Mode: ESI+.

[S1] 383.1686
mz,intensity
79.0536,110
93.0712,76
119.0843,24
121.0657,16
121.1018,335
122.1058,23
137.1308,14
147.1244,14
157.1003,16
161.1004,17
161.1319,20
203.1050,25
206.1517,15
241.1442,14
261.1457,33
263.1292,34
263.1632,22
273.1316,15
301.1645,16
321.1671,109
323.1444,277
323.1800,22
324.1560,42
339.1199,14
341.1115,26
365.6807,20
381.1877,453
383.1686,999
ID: C17H28NaO8+; most likely C17H28O8 as [M+Na]+. No structure assigned. Likely class: Carboxylic acids and derivatives. RT 3.2 min.
Peak assignments: 383.1686 precursor; 323.1444 C15H24NaO6+; 321.1671 C16H26NaO5+; 263.1292 C15H19O4+; 261.1457 C14H22NaO3+; 203.1050 C11H16NaO2+; 161.1319 C12H17+; 121.1018 C9H13+; 79.0536 C6H7+
Possible structures for C17H28O8 [M+Na]+ (probability): 4,6,8-triacetyloxynonan-2-yl acetate, CC(=O)OC(C)CC(CC(CC(C)OC(C)=O)OC(C)=O)OC(C)=O, p=30%; [5-acetyloxy-3,3-bis(2-acetyloxyethyl)pentyl] acetate, CC(=O)OCCC(CCOC(C)=O)(CCOC(C)=O)CCOC(C)=O, p=20%; [(2R,3R,4R,5S)-3,4,5-triacetyloxynonan-2-yl] acetate, CCCCC(OC(C)=O)C(OC(C)=O)C(OC(C)=O)C(C)OC(C)=O, p=7%; [(2S,3S,4R)-2,3,4-triacetyloxynonyl] acetate, CCCCCC(OC(C)=O)C(OC(C)=O)C(COC(C)=O)OC(C)=O, p=4%; something else, p=39%

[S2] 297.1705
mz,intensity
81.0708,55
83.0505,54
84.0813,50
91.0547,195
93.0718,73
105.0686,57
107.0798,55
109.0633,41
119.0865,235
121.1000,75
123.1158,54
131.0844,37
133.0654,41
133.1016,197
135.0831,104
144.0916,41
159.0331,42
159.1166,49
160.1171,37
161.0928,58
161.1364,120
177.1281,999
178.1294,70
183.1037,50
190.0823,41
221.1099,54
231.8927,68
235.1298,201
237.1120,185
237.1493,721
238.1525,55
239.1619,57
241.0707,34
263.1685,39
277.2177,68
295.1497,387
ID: C16H25O5+; most likely C16H24O5 as [M+H]+. No structure assigned. RT 3.2 min.
Peak assignments: 237.1493 C14H21O3+; 237.1120 C13H17O4+; 177.1281 C12H17O+; 159.1166 C12H15+; 133.1016 C10H13+; 133.0654 C9H9O+; 123.1158 C9H15+; 119.0865 C9H11+; 91.0547 C7H7+; 81.0708 C6H9+

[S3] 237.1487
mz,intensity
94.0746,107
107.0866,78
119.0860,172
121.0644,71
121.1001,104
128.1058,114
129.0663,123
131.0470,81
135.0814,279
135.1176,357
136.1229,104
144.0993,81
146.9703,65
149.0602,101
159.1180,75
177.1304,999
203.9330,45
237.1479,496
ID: C14H21O3+; most likely C14H20O3 as [M+H]+. No structure assigned. RT 3.2 min.

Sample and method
Organism or sample type: Homo sapiens
Mass spectrometer: maXis
Preparation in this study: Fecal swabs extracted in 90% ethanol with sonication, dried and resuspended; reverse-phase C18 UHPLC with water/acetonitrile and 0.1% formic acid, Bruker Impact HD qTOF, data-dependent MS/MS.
Material: feces (swab extract)
Extract: 90% ethanol
Data set: AMG 500 09202016
Keywords: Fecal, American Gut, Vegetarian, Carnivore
